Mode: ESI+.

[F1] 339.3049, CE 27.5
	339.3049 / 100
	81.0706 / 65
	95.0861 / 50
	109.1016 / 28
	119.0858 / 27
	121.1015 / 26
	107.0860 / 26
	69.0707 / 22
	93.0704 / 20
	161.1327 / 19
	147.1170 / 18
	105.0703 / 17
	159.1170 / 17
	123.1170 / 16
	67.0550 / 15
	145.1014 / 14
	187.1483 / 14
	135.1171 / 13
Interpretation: Best ion formula, uncertain: C25H39+.
Possible structures for C25H42O2 [M+H-2H2O]+ (probability): CC(=CCCC(C)C1CCC2(C)CC3(O)C(C)CCC3C(C)=CCC12)CO (0.11); CC(=CCCC(C)C1(O)CCC(C)=CCC=C(C)CCC=C(C)CC1)CO (0.04); other (0.85)

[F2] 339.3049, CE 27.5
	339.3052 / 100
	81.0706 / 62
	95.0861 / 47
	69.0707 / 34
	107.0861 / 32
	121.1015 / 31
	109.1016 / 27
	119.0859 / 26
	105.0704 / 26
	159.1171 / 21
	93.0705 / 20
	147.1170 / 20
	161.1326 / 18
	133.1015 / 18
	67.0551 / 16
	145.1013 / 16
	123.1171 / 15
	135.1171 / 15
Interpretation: Best ion formula, uncertain: C25H39+.
Possible structures for C25H42O2 [M+H-2H2O]+ (probability): CC(=CCCC(C)C1CCC2(C)CC3(O)C(C)CCC3C(C)=CCC12)CO (0.11); CC(=CCCC(C)C1(O)CCC(C)=CCC=C(C)CCC=C(C)CC1)CO (0.04); other (0.85)

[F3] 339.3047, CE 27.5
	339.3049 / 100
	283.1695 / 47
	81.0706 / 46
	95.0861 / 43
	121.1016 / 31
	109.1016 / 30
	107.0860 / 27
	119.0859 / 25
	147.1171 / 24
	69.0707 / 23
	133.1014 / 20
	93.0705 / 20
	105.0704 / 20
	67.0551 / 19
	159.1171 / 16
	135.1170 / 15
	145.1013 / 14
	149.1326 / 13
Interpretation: Assigned ions: 121.1016 C9H13+, 119.0859 C9H11+, 109.1016 C8H13+, 107.0860 C8H11+, 95.0861 C7H11+, 81.0706 C6H9+. Best ion formula, uncertain: C25H39+.
Possible structures for C25H42O2 [M+H-2H2O]+ (probability): CC(=CCCC(C)C1CCC2(C)CC3(O)C(C)CCC3C(C)=CCC12)CO (0.11); CC(=CCCC(C)C1(O)CCC(C)=CCC=C(C)CCC=C(C)CC1)CO (0.04); other (0.85)

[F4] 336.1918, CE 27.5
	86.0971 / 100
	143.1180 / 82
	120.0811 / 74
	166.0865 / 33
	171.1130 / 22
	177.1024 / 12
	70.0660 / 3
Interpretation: Peaks explained: 143.1180 C7H15N2O+, 120.0811 C8H10N+, 86.0971 C5H12N+. Tentatively Gly-Leu-Phe, CC(C)CC(NC(=O)CN)C(=O)NC(Cc1ccccc1)C(=O)O or a related isomer (C17H25N3O4, [M+H]+).
Possible structures for C17H25N3O4 [M+H]+ (probability): Gly-Leu-Phe, CC(C)CC(NC(=O)CN)C(=O)NC(Cc1ccccc1)C(=O)O (0.29); Gly-Phe-Leu, CC(C)CC(NC(=O)C(Cc1ccccc1)NC(=O)CN)C(=O)O (0.05); Gly-Phe-Ile, CCC(C)C(NC(=O)C(Cc1ccccc1)NC(=O)CN)C(=O)O (0.05); Gly-Ile-Phe, CCC(C)C(NC(=O)CN)C(=O)NC(Cc1ccccc1)C(=O)O (0.05); other (0.56)

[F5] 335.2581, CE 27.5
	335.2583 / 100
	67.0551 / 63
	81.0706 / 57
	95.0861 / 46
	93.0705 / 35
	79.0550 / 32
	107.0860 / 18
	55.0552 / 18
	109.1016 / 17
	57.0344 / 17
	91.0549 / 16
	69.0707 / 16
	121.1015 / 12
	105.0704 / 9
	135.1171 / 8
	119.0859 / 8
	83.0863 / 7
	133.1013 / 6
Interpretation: A weak lead: MG 18:3, C21H36O4, [M+H-H2O]+.

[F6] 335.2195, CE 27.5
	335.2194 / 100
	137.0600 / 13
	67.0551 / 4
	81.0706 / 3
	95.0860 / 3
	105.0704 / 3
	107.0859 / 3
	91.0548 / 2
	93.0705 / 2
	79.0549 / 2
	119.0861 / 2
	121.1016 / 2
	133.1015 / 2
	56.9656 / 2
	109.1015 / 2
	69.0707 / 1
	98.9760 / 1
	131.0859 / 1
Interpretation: Ion C18H32NaO4+, likely [M+Na]+ of C18H32O4; structure open.

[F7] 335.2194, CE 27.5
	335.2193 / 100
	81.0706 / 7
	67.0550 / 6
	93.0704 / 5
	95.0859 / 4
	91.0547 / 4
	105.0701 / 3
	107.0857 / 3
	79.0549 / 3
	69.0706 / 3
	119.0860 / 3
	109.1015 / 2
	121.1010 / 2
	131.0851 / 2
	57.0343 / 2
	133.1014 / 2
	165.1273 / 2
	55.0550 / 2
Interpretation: Fragments: 105.0701 C8H9+, 95.0859 C7H11+, 93.0704 C7H9+, 91.0547 C7H7+, 81.0706 C6H9+, 67.0550 C5H7+. Ion C18H32NaO4+, likely [M+Na]+ of C18H32O4; structure open.

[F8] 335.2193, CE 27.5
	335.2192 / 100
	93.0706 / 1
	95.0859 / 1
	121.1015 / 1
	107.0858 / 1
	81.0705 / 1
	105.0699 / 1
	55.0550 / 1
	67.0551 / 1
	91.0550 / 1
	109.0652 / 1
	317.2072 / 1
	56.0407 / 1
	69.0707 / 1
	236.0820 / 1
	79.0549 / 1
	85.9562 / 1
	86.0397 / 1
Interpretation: Fragments: 95.0859 C7H11+, 93.0706 C7H9+. Best ion formula, uncertain: C18H32NaO4+.

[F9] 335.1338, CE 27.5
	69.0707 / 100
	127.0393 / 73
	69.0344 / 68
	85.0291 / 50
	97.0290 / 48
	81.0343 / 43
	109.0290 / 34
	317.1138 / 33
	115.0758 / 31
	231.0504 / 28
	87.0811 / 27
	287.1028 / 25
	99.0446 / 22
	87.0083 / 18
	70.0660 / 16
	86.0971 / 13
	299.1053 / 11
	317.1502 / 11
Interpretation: Low-mass fragments fit 127.0393 C6H7O3+, 115.0758 C6H11O2+, 109.0290 C6H5O2+, 99.0446 C5H7O2+, 97.0290 C5H5O2+, 87.0811 C5H11O+, 85.0291 C4H5O2+, 81.0343 C5H5O+. No formula scored well. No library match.

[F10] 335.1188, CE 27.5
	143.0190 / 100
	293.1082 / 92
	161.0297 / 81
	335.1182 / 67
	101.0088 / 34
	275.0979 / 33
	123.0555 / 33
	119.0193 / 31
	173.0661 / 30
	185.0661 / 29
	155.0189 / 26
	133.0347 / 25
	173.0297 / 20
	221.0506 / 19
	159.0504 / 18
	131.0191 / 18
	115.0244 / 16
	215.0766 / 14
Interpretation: Mass differences fit C2H2O to 293.1082, C2H4O2 to 275.0979, C6H10O5 to 173.0661. Low-mass fragments fit 123.0555 C6H7N2O+. No formula scored well. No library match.

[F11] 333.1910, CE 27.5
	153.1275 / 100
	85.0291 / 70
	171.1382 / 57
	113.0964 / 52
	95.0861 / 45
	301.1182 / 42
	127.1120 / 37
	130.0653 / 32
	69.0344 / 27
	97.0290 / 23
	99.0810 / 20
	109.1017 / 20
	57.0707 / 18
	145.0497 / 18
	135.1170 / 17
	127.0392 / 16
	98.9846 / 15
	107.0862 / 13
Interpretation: Mass differences fit C6H10O5 to 171.1382, C6H12O6 to 153.1275. Low-mass fragments fit 171.1382 C10H19O2+, 153.1275 C10H17O+, 130.0653 C9H8N+, 127.1120 C8H15O+, 113.0964 C7H13O+, 97.0290 C5H5O2+, 95.0861 C7H11+, 85.0291 C4H5O2+. Commonly read as 130.0653 (indole methylene), though other structures fit. No formula scored well. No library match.

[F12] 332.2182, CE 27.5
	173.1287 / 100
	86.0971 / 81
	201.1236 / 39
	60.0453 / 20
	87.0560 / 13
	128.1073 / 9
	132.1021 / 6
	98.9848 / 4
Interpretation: Fragments: 201.1236 C9H17N2O3+, 173.1287 C8H17N2O2+, 86.0971 C5H12N+, 60.0453 C2H6NO+. Tentatively Ser-Ile-Leu, CCC(C)C(NC(=O)C(N)CO)C(=O)NC(CC(C)C)C(=O)O or a related isomer (C15H29N3O5, [M+H]+). Class: Carboxylic acids and derivatives.
Possible structures for C15H29N3O5 [M+H]+ (probability): Ser-Ile-Ile, CCC(C)C(NC(=O)C(NC(=O)C(N)CO)C(C)CC)C(=O)O (0.16); Ser-Ile-Leu, CCC(C)C(NC(=O)C(N)CO)C(=O)NC(CC(C)C)C(=O)O (0.10); Ser-Leu-Leu, CC(C)CC(NC(=O)C(CC(C)C)NC(=O)C(N)CO)C(=O)O (0.04); Ser-Leu-Ile, CCC(C)C(NC(=O)C(CC(C)C)NC(=O)C(N)CO)C(=O)O (0.04); other (0.66)

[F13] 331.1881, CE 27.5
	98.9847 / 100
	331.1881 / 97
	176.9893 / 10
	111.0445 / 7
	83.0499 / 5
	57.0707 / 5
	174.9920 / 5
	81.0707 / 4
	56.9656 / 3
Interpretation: Peaks explained: 111.0445 C6H7O2+, 83.0499 C5H7O+, 57.0707 C4H9+. Best ion formula, uncertain: C18H28NaO4+.

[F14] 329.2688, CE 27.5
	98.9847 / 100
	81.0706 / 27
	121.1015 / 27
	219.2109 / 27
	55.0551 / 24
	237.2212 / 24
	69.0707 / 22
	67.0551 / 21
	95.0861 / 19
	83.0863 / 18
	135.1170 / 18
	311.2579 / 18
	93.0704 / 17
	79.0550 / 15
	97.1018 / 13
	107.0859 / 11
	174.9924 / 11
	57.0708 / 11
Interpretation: Mass differences fit H2O to 311.2579. Peaks explained: 219.2109 C16H27+, 121.1015 C9H13+, 81.0706 C6H9+. Ion formula C19H37O4+; adduct and structure open. Class: Glycerolipids.

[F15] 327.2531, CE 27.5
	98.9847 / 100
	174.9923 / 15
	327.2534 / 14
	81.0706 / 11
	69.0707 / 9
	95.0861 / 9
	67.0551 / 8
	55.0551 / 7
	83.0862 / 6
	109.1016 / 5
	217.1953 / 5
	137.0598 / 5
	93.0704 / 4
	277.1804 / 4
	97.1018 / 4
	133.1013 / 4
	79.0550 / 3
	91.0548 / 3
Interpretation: Fragment formulas: 95.0861 C7H11+, 81.0706 C6H9+, 69.0707 C5H9+. Ion formula C19H35O4+; adduct and structure open. Some main peaks are unassigned, so the spectrum may be mixed.

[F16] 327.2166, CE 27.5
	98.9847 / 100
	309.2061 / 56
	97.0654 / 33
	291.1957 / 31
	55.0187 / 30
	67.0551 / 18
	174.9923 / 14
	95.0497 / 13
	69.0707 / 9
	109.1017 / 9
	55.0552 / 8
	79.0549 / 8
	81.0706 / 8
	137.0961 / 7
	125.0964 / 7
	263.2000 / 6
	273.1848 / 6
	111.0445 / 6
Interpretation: Mass differences fit H2O to 309.2061, 2 H2O to 291.1957. Ion formula C18H31O5+; adduct and structure open.

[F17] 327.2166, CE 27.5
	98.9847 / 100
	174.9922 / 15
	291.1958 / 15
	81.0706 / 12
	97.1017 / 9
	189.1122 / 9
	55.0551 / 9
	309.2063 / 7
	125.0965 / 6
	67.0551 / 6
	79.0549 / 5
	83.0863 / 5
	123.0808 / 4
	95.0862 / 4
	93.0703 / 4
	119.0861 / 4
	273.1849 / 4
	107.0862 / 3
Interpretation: Mass differences fit 2 H2O to 291.1958. Ion C18H31O5+, likely [M+H]+ of C18H30O5; structure open. Some main peaks are unassigned, so the spectrum may be mixed.

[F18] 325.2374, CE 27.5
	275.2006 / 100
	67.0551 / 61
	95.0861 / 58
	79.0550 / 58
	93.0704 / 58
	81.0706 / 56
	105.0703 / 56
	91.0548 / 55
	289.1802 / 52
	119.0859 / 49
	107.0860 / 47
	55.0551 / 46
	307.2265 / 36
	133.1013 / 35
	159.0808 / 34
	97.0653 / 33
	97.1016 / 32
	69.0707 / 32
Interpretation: Mass differences fit H2O to 307.2265. Ion C19H33O4+, likely [M+H]+ of C19H32O4; structure open.

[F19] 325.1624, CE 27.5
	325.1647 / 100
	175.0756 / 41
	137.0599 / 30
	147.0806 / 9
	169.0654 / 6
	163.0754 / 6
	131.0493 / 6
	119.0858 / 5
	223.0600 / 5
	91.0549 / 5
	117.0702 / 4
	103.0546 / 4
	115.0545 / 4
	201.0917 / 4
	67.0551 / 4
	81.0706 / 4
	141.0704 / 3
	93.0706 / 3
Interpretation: Best ion formula, uncertain: C15H26NaO6+. The call may need more than this one scan.

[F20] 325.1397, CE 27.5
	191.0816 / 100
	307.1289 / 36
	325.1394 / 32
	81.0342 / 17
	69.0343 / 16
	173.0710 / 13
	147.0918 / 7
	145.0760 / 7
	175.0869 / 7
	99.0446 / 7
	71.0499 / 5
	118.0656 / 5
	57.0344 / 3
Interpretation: Mass differences fit H2O to 307.1289. Main product ions: 307.1289 C15H19N2O5+, 191.0816 C10H11N2O2+. [M+H]+ of C15H20N2O6, probably Quinoxalinedione + 2Methyl +, Cc1cc2[nH]c(=O)c(=O)n(CC(O)C(O)C(O)CO)c2cc1C. Class: Diazanaphthalenes.
Possible structures for C15H20N2O6 [M+H]+ (probability): Quinoxalinedione + 2Methyl +, Cc1cc2[nH]c(=O)c(=O)n(CC(O)C(O)C(O)CO)c2cc1C (0.83); other (0.17)

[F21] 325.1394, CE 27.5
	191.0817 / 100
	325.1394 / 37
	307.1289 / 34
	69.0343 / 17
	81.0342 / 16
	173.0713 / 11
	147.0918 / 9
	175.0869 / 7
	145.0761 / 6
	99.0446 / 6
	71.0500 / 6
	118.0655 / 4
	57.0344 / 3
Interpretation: Mass differences fit H2O to 307.1289. Fragment formulas: 307.1289 C15H19N2O5+, 191.0817 C10H11N2O2+, 173.0713 C10H9N2O+, 147.0918 C9H11N2+, 81.0342 C5H5O+, 69.0343 C4H5O+. [M+H]+ of C15H20N2O6, probably Quinoxalinedione + 2Methyl +, Cc1cc2[nH]c(=O)c(=O)n(CC(O)C(O)C(O)CO)c2cc1C. Class: Diazanaphthalenes.
Possible structures for C15H20N2O6 [M+H]+ (probability): Quinoxalinedione + 2Methyl +, Cc1cc2[nH]c(=O)c(=O)n(CC(O)C(O)C(O)CO)c2cc1C (0.83); other (0.17)

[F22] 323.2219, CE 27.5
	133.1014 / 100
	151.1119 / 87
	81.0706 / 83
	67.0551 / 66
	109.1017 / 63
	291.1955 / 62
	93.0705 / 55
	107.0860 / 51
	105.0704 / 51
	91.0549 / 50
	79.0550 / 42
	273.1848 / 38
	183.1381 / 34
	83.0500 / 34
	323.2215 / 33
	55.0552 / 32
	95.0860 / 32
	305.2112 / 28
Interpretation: Mass differences fit H2O to 305.2112, CH4O to 291.1955. Peaks explained: 291.1955 C18H27O3+, 151.1119 C10H15O+, 133.1014 C10H13+, 109.1017 C8H13+, 81.0706 C6H9+, 67.0551 C5H7+. A weak lead: FA 18:4;O2 methyl ester, C19H30O4, [M+H]+.

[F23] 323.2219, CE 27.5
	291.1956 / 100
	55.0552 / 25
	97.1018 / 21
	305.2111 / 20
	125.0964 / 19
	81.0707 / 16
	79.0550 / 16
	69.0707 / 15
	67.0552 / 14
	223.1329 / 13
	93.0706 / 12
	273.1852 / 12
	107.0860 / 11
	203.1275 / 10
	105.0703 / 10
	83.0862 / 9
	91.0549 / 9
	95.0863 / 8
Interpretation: Mass differences fit H2O to 305.2111, CH4O to 291.1956. Peaks explained: 291.1956 C18H27O3+, 55.0552 C4H7+. A weak lead: FA 18:4;O2 methyl ester, C19H30O4, [M+H]+.

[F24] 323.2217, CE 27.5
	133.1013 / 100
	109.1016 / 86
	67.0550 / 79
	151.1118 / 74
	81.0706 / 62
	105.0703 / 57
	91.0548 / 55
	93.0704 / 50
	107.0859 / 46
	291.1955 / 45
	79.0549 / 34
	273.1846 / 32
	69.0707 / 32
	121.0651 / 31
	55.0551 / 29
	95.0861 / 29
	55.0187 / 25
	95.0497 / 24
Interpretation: Mass differences fit CH4O to 291.1955. Assigned ions: 133.1013 C10H13+, 109.1016 C8H13+, 67.0550 C5H7+. A weak lead: FA 18:4;O2 methyl ester, C19H30O4, [M+H]+.

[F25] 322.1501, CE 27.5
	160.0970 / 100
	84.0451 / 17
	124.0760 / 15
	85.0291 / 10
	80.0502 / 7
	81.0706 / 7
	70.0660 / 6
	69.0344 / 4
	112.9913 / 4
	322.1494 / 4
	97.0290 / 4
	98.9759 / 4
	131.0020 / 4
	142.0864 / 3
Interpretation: Mass differences fit C6H10O5 to 160.0970. Assigned ions: 160.0970 C7H14NO3+, 124.0760 C7H10NO+, 84.0451 C4H6NO+. Ion C13H24NO8+, likely [M+H]+ of C13H23NO8; structure open.

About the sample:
Source given for the study: Calystegia hederacea
Mass spectrometer: Q Exactive
Data set: Reference metabolome of Calystegia hederacea, several tissues, redundant spectra removed
